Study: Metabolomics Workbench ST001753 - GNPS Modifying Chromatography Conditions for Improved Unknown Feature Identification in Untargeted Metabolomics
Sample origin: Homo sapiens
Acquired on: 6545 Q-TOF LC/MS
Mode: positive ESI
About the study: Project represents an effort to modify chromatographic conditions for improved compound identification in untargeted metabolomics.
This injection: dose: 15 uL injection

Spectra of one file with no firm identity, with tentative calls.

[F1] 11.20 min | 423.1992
81.0342|49 "C5H5O+"; 88.0381|43; 97.0271|37; 110.0708|229 "C5H8N3+"; 111.0450|72; 112.0547|59; 112.0734|33; 120.0823|55; 136.0864|180 "C7H10N3+"; 165.0741|50; 166.0600|93 "C7H8N3O2+"; 169.0867|36; 176.0728|41; 181.1096|263 "C10H15NO2+•"; 192.0769|319 "C9H10N3O2+"; 193.0718|40 "C8H9N4O2+"; 208.0609|125; 209.1034|999 "C9H13N4O2+"; 226.0698|34; 238.0745|39; 244.1157|135 "C9H16N4O4+•"; 255.1424|57; 256.0804|81 "C11H14NO6+"; 307.1644|69 "C16H23N2O4+"; 308.1689|179; 334.1515|137; 339.1523|339 "C14H21N5O5+•"; 351.1512|95; 352.1601|139 "C15H22N5O5+ loss of C3H5NO"; 353.1639|69; 369.1667|77 "C18H21N6O3+ loss of 3 H2O"; 380.1678|49; 387.1767|166 "C18H23N6O4+ loss of 2 H2O"; 388.1734|111; 405.1859|82; 423.2019|381 "C18H27N6O6+ (precursor)"
Assignment: Tentative composition C18H27N6O6+. Confidence 0.83.

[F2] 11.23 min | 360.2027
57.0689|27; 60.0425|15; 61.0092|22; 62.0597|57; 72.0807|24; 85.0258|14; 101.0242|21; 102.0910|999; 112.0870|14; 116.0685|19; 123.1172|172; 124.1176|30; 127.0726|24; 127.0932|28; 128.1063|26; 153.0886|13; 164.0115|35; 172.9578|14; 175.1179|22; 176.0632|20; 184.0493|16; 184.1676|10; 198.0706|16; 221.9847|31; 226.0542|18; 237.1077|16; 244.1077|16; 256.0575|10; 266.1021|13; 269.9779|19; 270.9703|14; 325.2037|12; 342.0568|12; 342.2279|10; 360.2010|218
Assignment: By mass alone: 102.0910 C5H12NO+, 62.0597 C2H8NO+. Tentative formulas, best first: C17H30NO7+ (37% of fragment height).

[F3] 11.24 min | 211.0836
42.0344|266 "C2H4N+"; 55.0418|716; 69.9937|59; 72.0438|54 "C3H6NO+"; 73.0103|51; 77.0377|57 "C6H5+"; 82.0520|147; 83.0230|65 "C3H3N2O+"; 83.0471|54; 83.0601|97 "C4H7N2+"; 86.0955|74; 93.9722|66; 95.0485|165 "C6H7O+"; 97.0621|43; 107.0484|167; 108.0555|178 "C5H6N3+"; 109.0631|847 "C5H7N3+•"; 110.0703|258 "C5H8N3+"; 111.0180|50 "C4H3N2O2+"; 113.0346|146 "C4H5N2O2+ loss of C4H6N2O"; 124.1084|54; 137.0588|294; 138.0653|999 "C6H8N3O+ loss of C2H3NO2"; 150.0266|45; 150.9826|52; 151.0626|158; 152.0711|71; 163.0618|123 "C7H7N4O+ loss of CH4O2"; 163.9539|106; 179.0556|195 "C7H7N4O2+ loss of CH4O"; 180.0640|911 "C7H8N4O2+•"; 181.0710|129 "C7H9N4O2+ loss of CH2O"; 191.0505|41; 193.1037|48; 196.0550|43; 211.0841|257 "C8H11N4O3+ (precursor)"
Assignment: Tentative composition C8H11N4O3+. The call may need more than this one scan. Confidence 0.83.
Ranked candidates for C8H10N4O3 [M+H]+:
0.12 COn1c(=O)c2c(ncn2C)n(C)c1=O (in silico)
0.03 1-methoxy-3,8-dimethyl-7H-purine-2,6-dione, COn1c(=O)c2[nH]c(C)nc2n(C)c1=O
0.03 6-methoxy-1,4-dimethylpyrazolo[4,5-d]pyrimidine-5,7-dione, COn1c(=O)c2c(cnn2C)n(C)c1=O
0.82 none of these

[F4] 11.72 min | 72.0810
42.0338|154 "C2H4N+ loss of C2H6"; 43.0409|24; 44.0501|134 "C2H6N+ loss of C2H4"; 53.0383|115; 55.0546|269 "C4H7+ loss of NH3"; 55.0837|10; 55.9335|13; 55.9556|29; 56.0491|208 "C3H6N+ loss of CH4"; 57.0579|999; 70.0658|123; 72.0810|422 "C4H10N+ (precursor)"
Assignment: C4H10N+; most likely C4H9N as [M+H]+. No structure assigned. Confidence 0.97.

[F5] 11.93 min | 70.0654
42.0333|135 "C2H4N+ loss of C2H4"; 43.0541|151 "C3H7+ loss of HCN"; 43.2244|23; 43.3849|24; 53.0388|110 "C4H5+ loss of NH3"; 55.9546|34; 70.0653|999 "C4H8N+ (precursor)"
Assignment: C4H8N+; most likely C4H7N as [M+H]+. No structure assigned. Confidence 0.81.

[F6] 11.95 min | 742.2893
217.0832|40 "C9H9N6O+"; 221.1258|45; 235.0932|67 "C9H11N6O2+"; 249.1233|111 "C13H17N2O3+"; 273.1211|37; 277.1174|95 "C14H17N2O4+"; 297.1204|39; 318.1448|42; 320.1221|41; 343.1243|197 "C13H19N4O7+"; 361.1364|52 "C15H23NO9+•"; 364.1502|68; 365.1546|42 "C14H25N2O9+"; 382.1587|145; 427.1525|51; 449.1633|58; 454.1604|54 "C23H24N3O7+"; 462.1984|95 "C21H28N5O7+"; 465.2018|40; 472.1794|121; 480.2073|135; 483.2083|56 "C21H31N4O9+"; 490.1912|359; 508.2032|338; 570.2375|42 "C23H40NO15+"; 601.2237|138; 602.2211|36; 609.2480|50; 619.2332|224; 620.2427|51; 637.2465|513 "C27H37N6O12+"; 638.2522|55; 706.2678|79 "C30H40N7O13+ loss of 2 H2O"; 724.2742|145; 725.2849|39; 742.2871|999 "C30H44N7O15+ (precursor)"
Assignment: Tentative composition C30H44N7O15+. Confidence 0.58.

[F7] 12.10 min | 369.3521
57.0710|476; 71.0839|102; 81.0696|729 "C6H9+"; 83.0851|101 "C6H11+"; 85.1014|157 "C6H13+"; 93.0705|116 "C7H9+"; 95.0845|397 "C7H11+"; 97.1016|103 "C7H13+"; 105.0700|98 "C8H9+"; 108.0550|135; 109.1014|702 "C8H13+"; 119.0835|148; 121.1019|253 "C9H13+"; 123.1188|370; 125.1332|144 "C9H17+"; 133.1020|315; 135.1151|514; 137.1324|106 "C10H17+"; 147.1161|945 "C11H15+"; 149.1327|220 "C11H17+"; 153.0535|113; 161.1320|999 "C12H17+"; 173.1287|160; 175.1474|479 "C13H19+"; 179.0504|106; 189.1603|184; 205.1935|123; 215.1820|268; 230.1943|108; 243.2115|324; 247.2416|97 "C18H31+"; 257.2224|117; 259.2416|161 "C19H31+"; 341.2631|206; 342.2658|95; 369.3516|881 "C27H45+ (precursor)"
Assignment: [M+H-2H2O]+ of C27H48O2; a weak lead is 5-beta-cholestan-3-beta,6-beta-diol, CC(C)CCCC(C)C1CCC2C3CC(O)C4CC(O)CCC4(C)C3CCC12C or something close to it. Confidence 0.66.

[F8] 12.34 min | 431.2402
97.0644|35; 110.0714|502 "C5H8N3+"; 120.0776|41; 123.0535|31; 129.1010|360; 135.0432|50 "C8H7O2+"; 137.0595|57 "C8H9O2+"; 141.1011|32; 147.1141|112; 153.0612|31; 212.1162|148; 226.1150|46; 227.1266|124 "C12H19O4+"; 228.1290|34; 230.1135|53 "C9H16N3O4+"; 239.9966|32; 240.1145|41; 257.1378|512; 261.1546|51 "C10H21N4O4+"; 276.1696|62 "C15H22N3O2+"; 285.1358|999 "C17H19NO3+•"; 286.0886|47; 286.1398|50; 294.1802|297 "C15H24N3O3+"; 300.0763|32; 304.1473|50; 309.0029|48; 313.2739|33; 343.0157|34; 352.1631|56; 369.2051|45; 381.2047|74; 386.2144|39; 396.2024|37; 413.2287|169 "C21H29N6O3+ loss of H2O"; 431.2383|693 "C21H31N6O4+ (precursor)"
Assignment: Likely NCCCCC(NC(=O)C(Cc1ccccc1)NC(=O)C(N)Cc1cnc[nH]1)C(=O)O or a close isomer (C21H30N6O4, [M+H]+). Class: Polypeptides. Confidence 0.74.
Ranked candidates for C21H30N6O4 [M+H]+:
0.74 NCCCCC(NC(=O)C(Cc1ccccc1)NC(=O)C(N)Cc1cnc[nH]1)C(=O)O
0.26 none of these

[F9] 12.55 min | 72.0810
40.3724|11; 42.0340|575 "C2H4N+ loss of C2H6"; 42.0589|12; 43.0553|40; 44.0132|103; 44.0497|89 "C2H6N+ loss of C2H4"; 45.9842|43; 53.0382|13; 55.0549|399 "C4H7+ loss of NH3"; 55.9342|113; 55.9572|60; 56.0495|506 "C3H6N+ loss of CH4"; 57.0575|999; 72.0815|484 "C4H10N+ (precursor)"
Assignment: C4H10N+; most likely C4H9N as [M+H]+. No structure assigned. Confidence 0.97.

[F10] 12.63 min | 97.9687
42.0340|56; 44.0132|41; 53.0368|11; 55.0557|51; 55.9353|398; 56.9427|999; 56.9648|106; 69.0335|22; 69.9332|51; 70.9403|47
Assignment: Likely inorganic or metal-containing ion. Confidence 0.80.

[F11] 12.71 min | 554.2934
51.0142|16; 110.0715|435 "C5H8N3+"; 129.1034|39; 156.0743|25; 164.1128|14; 164.1438|18; 170.0541|16; 205.0301|33; 205.0808|38 "C7H13N2O5+"; 209.1378|426 "C9H21O5+"; 215.1044|14; 237.1348|810 "C11H17N4O2+"; 238.0243|29; 243.0720|11; 264.9804|26; 299.9484|73; 311.2048|37; 334.1487|126 "C14H24NO8+"; 336.1875|16; 352.1592|136; 370.1699|47; 379.0923|34; 386.1446|18; 388.1738|71; 397.8689|30; 399.2276|12; 408.1571|35; 423.1935|141; 425.1390|30; 441.2073|76 "C18H29N6O7+"; 482.2275|94 "C24H30N6O5+•"; 501.0196|47; 509.4763|27; 536.2834|135 "C24H38N7O7+ loss of H2O"; 551.8122|13; 554.2935|999 "C24H40N7O8+ (precursor)"
Assignment: C24H40N7O8+; most likely C24H39N7O8 as [M+H]+. No structure assigned. Class: Polypeptides. Confidence 0.86.

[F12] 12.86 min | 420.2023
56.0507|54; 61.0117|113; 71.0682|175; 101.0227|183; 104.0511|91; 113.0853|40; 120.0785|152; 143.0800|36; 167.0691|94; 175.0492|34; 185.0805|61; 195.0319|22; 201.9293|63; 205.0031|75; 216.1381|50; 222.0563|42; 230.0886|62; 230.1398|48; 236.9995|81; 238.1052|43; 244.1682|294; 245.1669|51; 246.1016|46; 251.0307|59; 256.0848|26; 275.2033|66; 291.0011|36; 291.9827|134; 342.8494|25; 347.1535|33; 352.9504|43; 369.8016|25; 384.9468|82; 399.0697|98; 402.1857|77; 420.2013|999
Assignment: Tentative composition C22H30NO7+.

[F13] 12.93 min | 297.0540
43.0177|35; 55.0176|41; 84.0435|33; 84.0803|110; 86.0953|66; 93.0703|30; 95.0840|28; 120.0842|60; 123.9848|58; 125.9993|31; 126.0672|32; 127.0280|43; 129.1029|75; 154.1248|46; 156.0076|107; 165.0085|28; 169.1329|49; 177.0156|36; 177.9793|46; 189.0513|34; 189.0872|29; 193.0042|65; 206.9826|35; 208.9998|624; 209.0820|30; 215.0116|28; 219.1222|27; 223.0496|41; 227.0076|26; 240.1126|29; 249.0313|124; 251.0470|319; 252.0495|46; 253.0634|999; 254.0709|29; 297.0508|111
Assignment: Losses from the precursor: CO2 to 253.0634, CH2O2 to 251.0470. By mass alone: 84.0803 C5H10N+.

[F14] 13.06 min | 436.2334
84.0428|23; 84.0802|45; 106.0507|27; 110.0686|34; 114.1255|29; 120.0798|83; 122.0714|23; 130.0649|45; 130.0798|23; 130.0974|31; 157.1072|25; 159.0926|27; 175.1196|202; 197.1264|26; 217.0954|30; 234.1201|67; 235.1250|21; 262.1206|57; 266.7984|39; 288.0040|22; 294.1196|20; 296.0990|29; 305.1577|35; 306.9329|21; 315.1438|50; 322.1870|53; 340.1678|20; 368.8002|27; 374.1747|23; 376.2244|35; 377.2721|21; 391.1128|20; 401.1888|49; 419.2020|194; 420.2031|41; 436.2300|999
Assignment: By mass alone: 130.0974 C5H12N3O+, 130.0649 C9H8N+, 122.0714 C6H8N3+. Often a marker: 130.0649 (indole methylene); isomers are possible.

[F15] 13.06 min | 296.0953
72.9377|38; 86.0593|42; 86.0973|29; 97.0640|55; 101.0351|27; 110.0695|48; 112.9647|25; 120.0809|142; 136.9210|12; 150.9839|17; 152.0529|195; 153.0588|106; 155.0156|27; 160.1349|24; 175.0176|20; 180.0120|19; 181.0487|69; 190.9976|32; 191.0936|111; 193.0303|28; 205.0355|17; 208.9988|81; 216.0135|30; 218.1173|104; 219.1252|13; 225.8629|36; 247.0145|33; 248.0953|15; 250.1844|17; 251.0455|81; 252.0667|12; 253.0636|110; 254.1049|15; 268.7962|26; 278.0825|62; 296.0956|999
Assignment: By mass alone: 120.0809 C8H10N+. Often a marker: 120.0809 (phenylalanine immonium); isomers are possible. Tentative formulas, best first: C14H18NO4S+ (29% of fragment height).

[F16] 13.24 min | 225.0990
42.0343|148 "C2H4N+"; 43.0171|25 "C2H3O+"; 55.0420|28; 55.9348|22; 68.0347|47; 72.0424|31; 83.0595|83 "C4H7N2+"; 85.0404|51 "C3H5N2O+"; 92.0575|18; 99.0538|54; 110.0845|28; 111.0514|32; 114.0909|74 "C6H12NO+"; 120.0795|32; 123.0417|27; 129.1003|53; 134.0929|33; 140.0822|79 "C6H10N3O+ loss of C3H3NO2"; 149.8706|19; 152.0473|41; 152.0786|18; 153.0528|180 "C6H7N3O2+•"; 162.9095|46; 166.0585|59; 168.0768|219 "C7H10N3O2+ loss of C2H3NO"; 169.1014|24; 175.0889|20; 176.9782|37; 178.0621|52; 179.0879|27; 183.0875|109 "C7H11N4O2+ loss of C2H2O"; 187.1402|34; 207.0801|31; 210.0748|492 "C8H10N4O3+•"; 211.0775|39; 225.0986|999 "C9H13N4O3+ (precursor)"
Assignment: C9H13N4O3+; most likely C9H12N4O3 as [M+H]+. No structure assigned. Class: Imidazopyrimidines. Confidence 0.89.
Ranked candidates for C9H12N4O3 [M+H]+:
0.47 Theacrine, Cn1c(=O)c2c(n(C)c1=O)n(C)c(=O)n2C
0.03 8-methoxy-1,3,7-trimethylpurine-2,6-dione, COc1nc2c(c(=O)n(C)c(=O)n2C)n1C
0.50 none of these
